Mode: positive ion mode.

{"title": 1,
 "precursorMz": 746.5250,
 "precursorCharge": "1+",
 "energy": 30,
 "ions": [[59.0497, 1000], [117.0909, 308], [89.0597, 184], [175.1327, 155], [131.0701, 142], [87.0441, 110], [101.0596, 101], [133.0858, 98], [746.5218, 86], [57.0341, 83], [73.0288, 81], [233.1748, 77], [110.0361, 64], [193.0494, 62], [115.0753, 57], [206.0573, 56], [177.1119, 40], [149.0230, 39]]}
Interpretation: Tentative composition C36H76NO14+. This spectrum alone may not be enough to confirm it. Confidence 0.67. Eluted at 793 s.
Chance of each structure for C36H72O14 [M+NH4]+: CCCCCCCCCCCC(=O)OCCOCCOCCOCCOCCOCCOCCOCCOCCOCCOCCOCCO (0.27); other (0.73)
Peak formulas, by exact mass: 57.0341: C3H5O+; 59.0497: C3H7O+; 73.0288: C3H5O2+; 87.0441: C4H7O2+; 89.0597: C4H9O2+; 101.0596: C5H9O2+; 115.0753: C6H11O2+; 117.0909: C6H13O2+; 131.0701: C6H11O3+; 175.1327: C9H19O3+; 177.1119: C8H17O4+; 193.0494: C10H9O4+; 233.1748: C12H25O4+; 746.5218: C36H76NO14+ precursor

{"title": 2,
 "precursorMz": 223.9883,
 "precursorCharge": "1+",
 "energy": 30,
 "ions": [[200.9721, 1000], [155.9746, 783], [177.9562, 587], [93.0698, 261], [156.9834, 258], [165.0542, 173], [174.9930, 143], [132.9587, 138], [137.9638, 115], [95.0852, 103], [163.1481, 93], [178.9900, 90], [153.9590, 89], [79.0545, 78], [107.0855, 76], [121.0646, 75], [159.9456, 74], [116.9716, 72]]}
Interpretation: Reads as inorganic or metal-containing ion. Confidence 0.80. Eluted at 794 s.

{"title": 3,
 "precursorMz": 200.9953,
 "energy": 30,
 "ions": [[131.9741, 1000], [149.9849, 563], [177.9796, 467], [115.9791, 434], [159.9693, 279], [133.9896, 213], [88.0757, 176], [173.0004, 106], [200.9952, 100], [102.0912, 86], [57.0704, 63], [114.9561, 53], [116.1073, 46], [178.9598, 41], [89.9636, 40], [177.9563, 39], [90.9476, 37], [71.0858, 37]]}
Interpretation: Reads as inorganic or metal-containing ion. Confidence 0.80. Eluted at 795 s.

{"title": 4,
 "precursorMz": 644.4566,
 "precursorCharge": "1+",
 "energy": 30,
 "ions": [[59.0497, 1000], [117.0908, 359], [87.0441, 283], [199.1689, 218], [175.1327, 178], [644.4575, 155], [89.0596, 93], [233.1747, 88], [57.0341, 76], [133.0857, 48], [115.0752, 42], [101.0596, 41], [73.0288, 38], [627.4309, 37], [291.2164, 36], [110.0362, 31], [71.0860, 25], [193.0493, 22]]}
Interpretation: Ion C31H66NO12+, likely [M+NH4]+ of C31H62O12; structure open. Confidence 0.78. Eluted at 795 s.
Peak formulas, by exact mass: 57.0341: C3H5O+; 59.0497: C3H7O+; 87.0441: C4H7O2+; 89.0596: C4H9O2+; 101.0596: C5H9O2+; 115.0752: C6H11O2+; 117.0908: C6H13O2+; 175.1327: C9H19O3+; 199.1689: C12H23O2+; 233.1747: C12H25O4+; 644.4575: C31H66NO12+ precursor

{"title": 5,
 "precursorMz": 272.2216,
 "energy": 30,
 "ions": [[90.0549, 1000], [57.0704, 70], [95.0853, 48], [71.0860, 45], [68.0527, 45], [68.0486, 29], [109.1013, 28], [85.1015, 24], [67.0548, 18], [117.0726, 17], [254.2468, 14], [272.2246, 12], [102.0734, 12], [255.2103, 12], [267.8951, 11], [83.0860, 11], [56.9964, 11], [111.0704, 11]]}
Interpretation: Likely 2-(dodecanoylamino)propanoic acid, CCCCCCCCCCCC(=O)NC(C)C(=O)O or a close isomer (C15H29NO3, [M+H]+). Likely class: Carboxylic acids and derivatives. Confidence 0.80. Eluted at 796 s.
Chance of each structure for C15H29NO3 [M+H]+: 2-(dodecanoylamino)propanoic acid, CCCCCCCCCCCC(=O)NC(C)C(=O)O (0.29); N-Dodecanoyl-N-methylglycine, CCCCCCCCCCCC(=O)N(C)CC(=O)O (0.17); other (0.54)
Peak formulas, by exact mass: 57.0704: C4H9+; 71.0860: C5H11+; 90.0549: C3H8NO2+; 95.0853: C7H11+; 272.2246: C15H30NO3+ precursor

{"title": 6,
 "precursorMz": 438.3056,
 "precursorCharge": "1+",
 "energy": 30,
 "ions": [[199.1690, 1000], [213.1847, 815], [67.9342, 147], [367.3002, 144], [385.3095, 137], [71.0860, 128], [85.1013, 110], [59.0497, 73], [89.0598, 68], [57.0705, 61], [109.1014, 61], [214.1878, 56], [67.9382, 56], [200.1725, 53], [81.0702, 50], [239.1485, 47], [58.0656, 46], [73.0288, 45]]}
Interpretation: Tentative composition C21H44NO8+. Confidence 0.69. Eluted at 796 s.
Peak formulas, by exact mass: 57.0705: C4H9+; 59.0497: C3H7O+; 71.0860: C5H11+; 73.0288: C3H5O2+; 81.0702: C6H9+; 85.1013: C6H13+; 89.0598: C4H9O2+; 109.1014: C8H13+; 199.1690: C12H23O2+; 213.1847: C13H25O2+; 239.1485: C10H23O6+

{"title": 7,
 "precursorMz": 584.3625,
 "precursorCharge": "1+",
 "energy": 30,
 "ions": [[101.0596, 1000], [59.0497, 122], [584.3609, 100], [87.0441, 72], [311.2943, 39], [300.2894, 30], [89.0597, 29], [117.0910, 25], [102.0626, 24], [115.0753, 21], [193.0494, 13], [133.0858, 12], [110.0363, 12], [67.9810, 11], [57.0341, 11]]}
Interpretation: Low-mass fragments fit 101.0596 C5H9O2+, 87.0441 C4H7O2+, 59.0497 C3H7O+. Tentative formulas, best first: C27H54NO12+, score 0.49; C31H54NO7S+, score 0.48. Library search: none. Eluted at 797 s.

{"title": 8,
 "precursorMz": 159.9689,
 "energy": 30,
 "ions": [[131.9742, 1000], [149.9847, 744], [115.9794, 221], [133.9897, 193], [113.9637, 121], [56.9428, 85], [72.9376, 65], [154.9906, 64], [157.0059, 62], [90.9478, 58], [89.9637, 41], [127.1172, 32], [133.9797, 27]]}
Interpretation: Reads as inorganic or metal-containing ion. Confidence 0.80. Eluted at 797 s.

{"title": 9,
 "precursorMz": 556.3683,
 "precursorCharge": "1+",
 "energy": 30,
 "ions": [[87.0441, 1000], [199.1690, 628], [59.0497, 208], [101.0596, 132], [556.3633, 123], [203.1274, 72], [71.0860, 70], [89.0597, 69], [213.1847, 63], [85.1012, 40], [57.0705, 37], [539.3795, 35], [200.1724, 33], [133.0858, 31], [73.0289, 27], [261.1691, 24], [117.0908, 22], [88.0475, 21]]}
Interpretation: [M+NH4]+ of C26H50O11; best candidate, uncertain: CCCCCCCCCC(=O)OCCOCCOCCOCCOCCOCCOCCOCC(=O)O. Likely class: Carboxylic acids and derivatives. Confidence 0.54. Eluted at 797 s.
Chance of each structure for C26H50O11 [M+NH4]+: CCCCCCCCCC(=O)OCCOCCOCCOCCOCCOCCOCCOCC(=O)O (0.54); CCCCCCCC(=O)OCCOCCOCCOCCOCCOCCOCCOCCOC(C)=O (0.04); other (0.42)
Peak formulas, by exact mass: 59.0497: C3H7O+; 71.0860: C5H11+; 85.1012: C6H13+; 87.0441: C4H7O2+; 89.0597: C4H9O2+; 101.0596: C5H9O2+; 199.1690: C12H23O2+; 203.1274: C10H19O4+; 213.1847: C13H25O2+; 556.3633: C26H54NO11+ precursor

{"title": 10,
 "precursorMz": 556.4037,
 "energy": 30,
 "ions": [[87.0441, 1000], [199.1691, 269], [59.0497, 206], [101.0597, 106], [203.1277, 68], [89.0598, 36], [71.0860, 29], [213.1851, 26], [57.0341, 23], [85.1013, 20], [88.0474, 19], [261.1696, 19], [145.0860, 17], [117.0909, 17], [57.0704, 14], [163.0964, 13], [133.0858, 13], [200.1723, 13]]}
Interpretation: Tentative formulas, best first: C27H58NO10+, score 0.66. If right, neutral C27H54O10, [M+NH4]+. If C27H58NO10+: assigned ions: 203.1277 C10H19O4+, 199.1691 C12H23O2+, 101.0597 C5H9O2+, 87.0441 C4H7O2+, 59.0497 C3H7O+. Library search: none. The spectrum may be mixed. Eluted at 798 s.

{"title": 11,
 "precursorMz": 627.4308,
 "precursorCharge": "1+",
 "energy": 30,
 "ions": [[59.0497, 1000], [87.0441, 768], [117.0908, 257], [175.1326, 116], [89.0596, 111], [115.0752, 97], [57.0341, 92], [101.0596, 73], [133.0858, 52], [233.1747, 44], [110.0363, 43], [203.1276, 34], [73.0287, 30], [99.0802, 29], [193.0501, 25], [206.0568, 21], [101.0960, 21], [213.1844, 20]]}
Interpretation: Tentative composition C31H63O12+. This ion alone may not settle the call. Confidence 0.71. Eluted at 799 s.
Peak formulas, by exact mass: 57.0341: C3H5O+; 59.0497: C3H7O+; 87.0441: C4H7O2+; 89.0596: C4H9O2+; 101.0596: C5H9O2+; 115.0752: C6H11O2+; 117.0908: C6H13O2+; 175.1326: C9H19O3+; 233.1747: C12H25O4+

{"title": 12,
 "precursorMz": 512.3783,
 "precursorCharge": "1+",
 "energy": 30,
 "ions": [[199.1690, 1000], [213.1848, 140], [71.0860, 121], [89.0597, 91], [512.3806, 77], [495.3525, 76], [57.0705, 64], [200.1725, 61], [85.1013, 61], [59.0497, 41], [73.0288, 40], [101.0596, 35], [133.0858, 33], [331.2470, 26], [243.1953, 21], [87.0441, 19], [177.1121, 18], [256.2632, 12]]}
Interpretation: Ion C25H54NO9+, likely [M+NH4]+ of C25H50O9; structure open. Confidence 0.79. Eluted at 799 s.
Chance of each structure for C25H50O9 [M+NH4]+: CCCCCCCCCC(=O)OCCOCCOCCOCCOCCOCCOCCOC (0.10); CCCCCCC(CC)C(=O)OCCOCCOCCOCCOCCOCCOCCOC (in silico) (0.04); other (0.86)
Peak formulas, by exact mass: 57.0705: C4H9+; 59.0497: C3H7O+; 71.0860: C5H11+; 73.0288: C3H5O2+; 85.1013: C6H13+; 89.0597: C4H9O2+; 199.1690: C12H23O2+; 213.1848: C13H25O2+; 495.3525: C25H51O9+ (NH3 lost); 512.3806: C25H54NO9+ precursor

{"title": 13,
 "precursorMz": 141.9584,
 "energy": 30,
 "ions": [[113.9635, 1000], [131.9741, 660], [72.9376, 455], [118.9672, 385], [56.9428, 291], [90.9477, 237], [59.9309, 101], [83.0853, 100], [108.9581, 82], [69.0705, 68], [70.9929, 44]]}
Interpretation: Reads as inorganic or metal-containing ion. Confidence 0.80. Eluted at 799 s.

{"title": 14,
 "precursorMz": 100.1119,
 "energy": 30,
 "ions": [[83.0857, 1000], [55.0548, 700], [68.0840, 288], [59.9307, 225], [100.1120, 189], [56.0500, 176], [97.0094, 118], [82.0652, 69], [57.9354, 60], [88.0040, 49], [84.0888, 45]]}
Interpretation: [M+H]+ of C6H13N; best candidate, uncertain: Cyclohexylamine, NC1CCCCC1. This scan alone may not settle the call. Confidence 0.55. The spectrum may be mixed. Eluted at 799 s.
Chance of each structure for C6H13N [M+H]+: Cyclohexylamine, NC1CCCCC1 (0.55); other (0.45)
Peak formulas, by exact mass: 55.0548: C4H7+ (C2H7N lost); 56.0500: C3H6N+ (C3H8 lost); 83.0857: C6H11+ (NH3 lost); 100.1120: C6H14N+ precursor

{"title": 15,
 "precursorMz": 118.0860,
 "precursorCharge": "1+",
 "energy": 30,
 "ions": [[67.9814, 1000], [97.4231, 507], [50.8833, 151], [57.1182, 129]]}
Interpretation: Tentative composition C5H12NO2+. This scan alone may not settle the call. Much of the strong signal is not assigned to this ion. Eluted at 800 s.

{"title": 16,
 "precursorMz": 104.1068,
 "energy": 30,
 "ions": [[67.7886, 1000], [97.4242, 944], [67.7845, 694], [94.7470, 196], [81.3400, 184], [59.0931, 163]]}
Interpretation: The ion is C5H14NO+. Possibly formed in the source. Much of the strong signal is not assigned to this ion. Eluted at 801 s.

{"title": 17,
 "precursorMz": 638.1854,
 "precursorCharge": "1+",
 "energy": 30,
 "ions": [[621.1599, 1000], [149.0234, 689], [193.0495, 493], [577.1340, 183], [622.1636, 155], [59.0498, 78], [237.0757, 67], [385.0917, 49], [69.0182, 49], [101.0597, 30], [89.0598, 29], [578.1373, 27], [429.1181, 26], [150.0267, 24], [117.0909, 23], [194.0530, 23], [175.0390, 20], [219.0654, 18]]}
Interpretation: Ion C32H32NO13+, likely [M+NH4]+ of C32H28O13; structure open. Confidence 0.75. Eluted at 801 s.
Chance of each structure for C32H28O13 [M+NH4]+: O=C1OCCOCCOC(=O)c2ccc(cc2)C(=O)OCCOC(=O)c2ccc(cc2)C(=O)OCCOC(=O)c2ccc1cc2 (0.49); other (0.51)
Peak formulas, by exact mass: 59.0498: C3H7O+; 149.0234: C8H5O3+; 193.0495: C10H9O4+; 237.0757: C12H13O5+; 385.0917: C20H17O8+; 577.1340: C30H25O12+ (C2H7NO lost); 621.1599: C32H29O13+ (NH3 lost)

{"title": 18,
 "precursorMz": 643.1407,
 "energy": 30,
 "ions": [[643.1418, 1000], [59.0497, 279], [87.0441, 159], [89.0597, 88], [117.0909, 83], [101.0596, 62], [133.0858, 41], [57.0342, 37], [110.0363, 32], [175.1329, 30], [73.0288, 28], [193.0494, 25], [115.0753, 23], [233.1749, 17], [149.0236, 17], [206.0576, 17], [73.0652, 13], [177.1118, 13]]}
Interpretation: Tentative composition C32H28NaO13+. This ion alone may not settle the call. Confidence 0.73. Eluted at 801 s.
Peak formulas, by exact mass: 57.0342: C3H5O+; 59.0497: C3H7O+; 73.0288: C3H5O2+; 73.0652: C4H9O+; 87.0441: C4H7O2+; 89.0597: C4H9O2+; 101.0596: C5H9O2+; 110.0363: C6H6O2+•; 115.0753: C6H11O2+; 117.0909: C6H13O2+; 149.0236: C8H5O3+; 177.1118: C8H17O4+; 193.0494: C10H9O4+; 643.1418: C32H28NaO13+ precursor

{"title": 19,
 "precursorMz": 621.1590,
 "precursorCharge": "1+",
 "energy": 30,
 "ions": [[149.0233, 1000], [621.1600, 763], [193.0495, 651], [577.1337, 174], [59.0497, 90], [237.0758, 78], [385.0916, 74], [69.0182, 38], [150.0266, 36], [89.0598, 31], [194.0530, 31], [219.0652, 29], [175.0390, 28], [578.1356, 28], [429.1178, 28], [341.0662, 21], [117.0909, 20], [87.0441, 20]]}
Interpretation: [M+H]+ of C32H28O13; best candidate, uncertain: O=C1OCCOCCOC(=O)c2ccc(cc2)C(=O)OCCOC(=O)c2ccc(cc2)C(=O)OCCOC(=O)c2ccc1cc2. Confidence 0.55. Eluted at 802 s.
Chance of each structure for C32H28O13 [M+H]+: O=C1OCCOCCOC(=O)c2ccc(cc2)C(=O)OCCOC(=O)c2ccc(cc2)C(=O)OCCOC(=O)c2ccc1cc2 (0.55); other (0.45)
Peak formulas, by exact mass: 59.0497: C3H7O+; 149.0233: C8H5O3+; 193.0495: C10H9O4+; 237.0758: C12H13O5+; 385.0916: C20H17O8+; 577.1337: C30H25O12+ (C2H4O lost); 621.1600: C32H29O13+ precursor

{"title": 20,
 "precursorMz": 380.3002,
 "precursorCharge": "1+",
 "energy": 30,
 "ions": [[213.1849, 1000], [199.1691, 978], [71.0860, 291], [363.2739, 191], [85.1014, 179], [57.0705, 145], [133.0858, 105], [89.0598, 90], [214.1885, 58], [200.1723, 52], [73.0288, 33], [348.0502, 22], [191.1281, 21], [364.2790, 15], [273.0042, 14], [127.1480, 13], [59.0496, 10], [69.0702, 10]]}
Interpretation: The ion is C19H42NO6+. Likely class: Fatty Acyls. Confidence 0.96. Eluted at 802 s.
Peak formulas, by exact mass: 57.0705: C4H9+; 71.0860: C5H11+; 85.1014: C6H13+; 89.0598: C4H9O2+; 199.1691: C12H23O2+; 363.2739: C19H39O6+ (NH3 lost)

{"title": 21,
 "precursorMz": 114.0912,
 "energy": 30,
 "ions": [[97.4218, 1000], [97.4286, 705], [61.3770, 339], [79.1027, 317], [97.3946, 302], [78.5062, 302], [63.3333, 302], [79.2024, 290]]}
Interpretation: The ion is C6H12NO+. This scan alone may not settle the call. Much of the strong signal is not assigned to this ion. Eluted at 803 s.

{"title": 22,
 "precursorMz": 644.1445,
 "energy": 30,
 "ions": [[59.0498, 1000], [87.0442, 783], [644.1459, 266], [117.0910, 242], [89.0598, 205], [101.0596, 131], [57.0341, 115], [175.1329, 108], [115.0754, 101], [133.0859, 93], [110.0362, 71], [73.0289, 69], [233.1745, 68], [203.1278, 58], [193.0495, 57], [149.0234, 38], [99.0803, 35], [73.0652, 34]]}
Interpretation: Low-mass fragments fit 117.0910 C6H13O2+, 115.0754 C6H11O2+, 101.0596 C5H9O2+, 89.0598 C4H9O2+, 87.0442 C4H7O2+, 73.0289 C3H5O2+, 59.0498 C3H7O+, 57.0341 C3H5O+. Commonly read as 89.0598 (polyethylene glycol unit), though other structures fit. Formula: undetermined. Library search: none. The spectrum may be mixed. Eluted at 803 s.

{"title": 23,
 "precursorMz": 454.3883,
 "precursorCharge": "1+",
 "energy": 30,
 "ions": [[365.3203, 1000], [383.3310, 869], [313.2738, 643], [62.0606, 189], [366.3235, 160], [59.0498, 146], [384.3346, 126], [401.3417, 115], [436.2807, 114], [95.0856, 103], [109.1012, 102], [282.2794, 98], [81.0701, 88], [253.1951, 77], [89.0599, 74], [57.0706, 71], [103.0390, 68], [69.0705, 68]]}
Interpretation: [M+NH4]+ of C27H48O4; a weak lead is 5beta-cholestane-3alpha,7alpha,12alpha,26-tetrol, CC(CO)CCCC(C)C1CCC2C3C(O)CC4CC(O)CCC4(C)C3CC(O)C12C or something close to it. Confidence 0.50. Eluted at 803 s.
Peak formulas, by exact mass: 57.0706: C4H9+; 59.0498: C3H7O+; 69.0705: C5H9+; 81.0701: C6H9+; 95.0856: C7H11+; 103.0390: C4H7O3+; 109.1012: C8H13+; 282.2794: C18H36NO+; 313.2738: C19H37O3+; 365.3203: C27H41+ (H11NO4 lost); 383.3310: C27H43O+ (H9NO3 lost); 401.3417: C27H45O2+ (2 H2O + NH3 lost)

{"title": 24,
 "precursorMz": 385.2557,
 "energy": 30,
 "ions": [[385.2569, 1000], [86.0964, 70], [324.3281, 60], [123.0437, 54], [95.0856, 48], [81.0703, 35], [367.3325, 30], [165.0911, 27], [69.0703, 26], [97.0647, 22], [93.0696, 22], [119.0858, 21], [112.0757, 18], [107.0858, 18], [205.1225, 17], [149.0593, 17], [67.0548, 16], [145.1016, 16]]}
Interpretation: Low-mass fragments fit 145.1016 C11H13+, 119.0858 C9H11+, 112.0757 C6H10NO+, 107.0858 C8H11+, 97.0647 C6H9O+, 95.0856 C7H11+, 93.0696 C7H9+, 86.0964 C5H12N+, 81.0703 C6H9+, 69.0703 C5H9+, 67.0548 C5H7+. Commonly read as 86.0964 (leucine or isoleucine immonium), though other structures fit. Formula: undetermined. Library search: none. Eluted at 803 s.

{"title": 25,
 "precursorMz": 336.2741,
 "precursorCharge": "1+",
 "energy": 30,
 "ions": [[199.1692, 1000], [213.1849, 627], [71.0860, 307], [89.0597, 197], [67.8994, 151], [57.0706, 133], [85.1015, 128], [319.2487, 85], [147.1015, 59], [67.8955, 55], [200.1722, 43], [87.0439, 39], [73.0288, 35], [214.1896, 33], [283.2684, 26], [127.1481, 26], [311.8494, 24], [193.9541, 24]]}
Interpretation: Ion C17H38NO5+, likely [M+NH4]+ of C17H34O5; structure open. Much of the strong signal is not assigned to this ion. Eluted at 804 s.

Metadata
Mass spectrometer: Thermo Scientific Q Exactive Plus
